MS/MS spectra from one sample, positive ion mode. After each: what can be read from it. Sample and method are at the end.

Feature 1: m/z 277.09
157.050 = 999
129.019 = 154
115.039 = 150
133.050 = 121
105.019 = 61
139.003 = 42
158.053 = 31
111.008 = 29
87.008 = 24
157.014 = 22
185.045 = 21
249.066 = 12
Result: Low-mass fragments fit 133.050 C5H9O4+, 115.039 C5H7O3+, 105.019 C3H5O4+. It comes off at 37.3 min.

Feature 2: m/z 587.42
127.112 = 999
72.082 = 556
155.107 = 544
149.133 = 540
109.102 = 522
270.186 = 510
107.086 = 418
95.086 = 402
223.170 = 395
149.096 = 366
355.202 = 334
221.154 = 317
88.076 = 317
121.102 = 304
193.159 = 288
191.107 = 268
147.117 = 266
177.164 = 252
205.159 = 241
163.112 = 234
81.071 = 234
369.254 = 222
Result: Low-mass fragments fit 163.112 C11H15O+, 155.107 C9H15O2+, 149.133 C11H17+, 149.096 C10H13O+, 147.117 C11H15+, 127.112 C8H15O+, 121.102 C9H13+, 109.102 C8H13+, 107.086 C8H11+, 95.086 C7H11+. It comes off at 37.4 min.

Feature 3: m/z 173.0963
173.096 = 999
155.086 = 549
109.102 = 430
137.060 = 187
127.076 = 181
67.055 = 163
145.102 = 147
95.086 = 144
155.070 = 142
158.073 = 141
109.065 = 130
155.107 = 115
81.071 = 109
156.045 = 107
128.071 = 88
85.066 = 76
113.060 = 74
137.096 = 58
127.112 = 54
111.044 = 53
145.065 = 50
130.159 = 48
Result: Low-mass fragments fit 155.086 C12H11+, 145.102 C11H13+, 109.102 C8H13+, 95.086 C7H11+. It comes off at 37.5 min.

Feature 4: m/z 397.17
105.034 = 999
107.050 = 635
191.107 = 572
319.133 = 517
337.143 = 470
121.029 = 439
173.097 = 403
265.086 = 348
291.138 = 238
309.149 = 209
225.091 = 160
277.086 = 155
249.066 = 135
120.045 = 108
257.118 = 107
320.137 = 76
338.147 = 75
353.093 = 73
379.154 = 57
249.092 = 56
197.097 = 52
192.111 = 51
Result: Reads as calcium adduct ion (CaC16H34O6Cl+). Estimated probability 0.59. It comes off at 37.5 min.

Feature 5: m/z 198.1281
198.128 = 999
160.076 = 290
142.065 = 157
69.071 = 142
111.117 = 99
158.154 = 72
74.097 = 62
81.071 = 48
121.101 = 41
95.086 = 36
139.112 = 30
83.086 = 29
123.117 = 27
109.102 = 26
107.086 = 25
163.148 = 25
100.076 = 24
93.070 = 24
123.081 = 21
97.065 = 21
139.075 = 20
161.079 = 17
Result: Low-mass fragments fit 142.065 C10H8N+, 93.070 C7H9+. It comes off at 37.5 min.

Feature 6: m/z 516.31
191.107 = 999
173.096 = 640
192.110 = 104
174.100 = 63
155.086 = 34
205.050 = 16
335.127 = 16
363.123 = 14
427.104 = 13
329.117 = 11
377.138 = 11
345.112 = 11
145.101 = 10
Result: No annotation. It comes off at 37.5 min.

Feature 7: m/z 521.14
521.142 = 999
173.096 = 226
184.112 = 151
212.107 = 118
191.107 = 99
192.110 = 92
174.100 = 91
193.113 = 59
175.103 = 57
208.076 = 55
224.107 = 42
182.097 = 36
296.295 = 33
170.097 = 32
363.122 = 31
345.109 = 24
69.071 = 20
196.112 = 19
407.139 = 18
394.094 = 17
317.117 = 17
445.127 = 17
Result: Low-mass fragments fit 170.097 C12H12N+. It comes off at 37.5 min.

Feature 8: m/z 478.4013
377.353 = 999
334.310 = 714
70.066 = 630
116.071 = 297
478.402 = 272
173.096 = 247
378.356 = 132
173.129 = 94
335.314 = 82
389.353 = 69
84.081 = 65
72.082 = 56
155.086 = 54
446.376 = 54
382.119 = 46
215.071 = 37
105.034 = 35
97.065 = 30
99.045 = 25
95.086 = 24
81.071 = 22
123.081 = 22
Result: Low-mass fragments fit 173.129 C8H17N2O2+, 155.086 C12H11+, 116.071 C5H10NO2+. It comes off at 37.7 min.

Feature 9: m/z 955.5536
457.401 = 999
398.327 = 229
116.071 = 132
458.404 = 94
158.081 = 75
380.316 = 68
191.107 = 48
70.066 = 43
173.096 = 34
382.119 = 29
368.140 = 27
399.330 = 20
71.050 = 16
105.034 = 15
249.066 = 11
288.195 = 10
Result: Low-mass fragments fit 158.081 C7H12NO3+, 116.071 C5H10NO2+. It comes off at 37.7 min.

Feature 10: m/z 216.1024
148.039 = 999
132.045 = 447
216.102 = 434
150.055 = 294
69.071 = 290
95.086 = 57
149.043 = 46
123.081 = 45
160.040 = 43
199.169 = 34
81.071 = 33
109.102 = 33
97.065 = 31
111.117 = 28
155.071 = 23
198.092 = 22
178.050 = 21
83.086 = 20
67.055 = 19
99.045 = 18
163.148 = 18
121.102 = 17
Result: Low-mass fragments fit 95.086 C7H11+. It comes off at 37.7 min.

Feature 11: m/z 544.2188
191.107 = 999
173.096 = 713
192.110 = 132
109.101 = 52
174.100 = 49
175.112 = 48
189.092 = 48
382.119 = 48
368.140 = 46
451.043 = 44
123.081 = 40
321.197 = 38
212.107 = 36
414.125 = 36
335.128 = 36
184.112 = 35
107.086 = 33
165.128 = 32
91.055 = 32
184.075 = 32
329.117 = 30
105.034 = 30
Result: Low-mass fragments fit 109.101 C8H13+. It comes off at 37.7 min.

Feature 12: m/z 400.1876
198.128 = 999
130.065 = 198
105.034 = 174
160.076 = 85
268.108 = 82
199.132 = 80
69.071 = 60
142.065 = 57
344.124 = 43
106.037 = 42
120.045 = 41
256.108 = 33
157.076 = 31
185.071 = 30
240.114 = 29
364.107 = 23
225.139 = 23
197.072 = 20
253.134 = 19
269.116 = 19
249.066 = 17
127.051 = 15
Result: Low-mass fragments fit 142.065 C10H8N+, 130.065 C9H8N+. Often a marker: 130.065 (indole methylene); isomers are possible. It comes off at 37.8 min.

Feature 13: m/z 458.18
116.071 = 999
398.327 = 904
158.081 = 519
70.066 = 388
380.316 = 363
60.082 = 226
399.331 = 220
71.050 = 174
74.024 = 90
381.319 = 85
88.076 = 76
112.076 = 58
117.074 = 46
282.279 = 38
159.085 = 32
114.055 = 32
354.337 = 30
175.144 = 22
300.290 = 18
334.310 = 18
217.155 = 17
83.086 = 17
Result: Low-mass fragments fit 158.081 C7H12NO3+, 116.071 C5H10NO2+, 112.076 C6H10NO+, 88.076 C4H10NO+. It comes off at 37.8 min.

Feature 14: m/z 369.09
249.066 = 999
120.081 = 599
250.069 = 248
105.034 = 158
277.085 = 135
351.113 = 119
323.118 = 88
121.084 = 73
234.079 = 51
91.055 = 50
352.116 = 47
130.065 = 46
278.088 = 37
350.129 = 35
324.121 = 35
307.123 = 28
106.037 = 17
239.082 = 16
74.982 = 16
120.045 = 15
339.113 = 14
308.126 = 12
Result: Low-mass fragments fit 120.081 C8H10N+, 91.055 C7H7+. Often a marker: 120.081 (phenylalanine immonium); isomers are possible. It comes off at 37.9 min.

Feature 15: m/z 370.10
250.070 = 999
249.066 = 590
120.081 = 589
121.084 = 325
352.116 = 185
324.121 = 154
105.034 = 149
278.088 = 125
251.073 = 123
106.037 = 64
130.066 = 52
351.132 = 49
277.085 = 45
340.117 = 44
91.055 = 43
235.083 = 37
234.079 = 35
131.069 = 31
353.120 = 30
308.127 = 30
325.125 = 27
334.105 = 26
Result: Low-mass fragments fit 130.066 C9H8N+, 120.081 C8H10N+. Often a marker: 120.081 (phenylalanine immonium); isomers are possible. It comes off at 37.9 min.

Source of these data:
Source: Aspergillus terreus
MS platform: Q Exactive
Data set: FAC-MS A terreus
Keywords: FAC-MS
